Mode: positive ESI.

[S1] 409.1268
145.0625   51 "C8H10NaO+"
175.0729   24 "C9H12NaO2+"
197.0214   73 "C10H6NaO3+"
198.0288   36 "C10H7NaO3+•"
201.0517   29 "C10H10NaO3+"
202.0597   191 "C10H11NaO3+•"
203.0678   229 "C10H12NaO3+"
204.0763   95 "C10H13NaO3+•"
229.0469   256 "C11H10NaO4+"
230.0556   56 "C11H11NaO4+•"
261.0543   20
281.1166   38 "C18H17O3+"
289.0504   51
304.1068   163 "C18H17NaO3+•"
309.1121   25 "C19H17O4+"
317.0442   24
331.0951   46 "C19H16NaO4+ (loss of C2H6O3)"
345.0394   21
348.0975   144 "C19H17NaO5+•"
349.1068   54 "C21H17O5+ (loss of H5NaO2)"
353.1369   65 "C19H22NaO5+ (loss of C2O2)"
363.1193   350
365.1340   35
377.0659   54
377.1065   22
381.1322   77 "C20H22NaO6+ (loss of CO)"
395.0760   63
409.1263   999 "C21H22NaO7+ (precursor)"
C21H22NaO7+; most likely C21H22O7 as [M+Na]+. No structure assigned. A better scan would help confirm this. (p = 0.72). Retention time: 5.3 min.

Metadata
Sample origin: Stachytarpheta cayennensis
Instrument: Q Exactive
Sample: material: plant; latitude and longitude as deposited: 21.64 N, 158.06 W; extract: methanol-water (4:1); method: C18 reverse phase, positive mode, Q Exactive
Study: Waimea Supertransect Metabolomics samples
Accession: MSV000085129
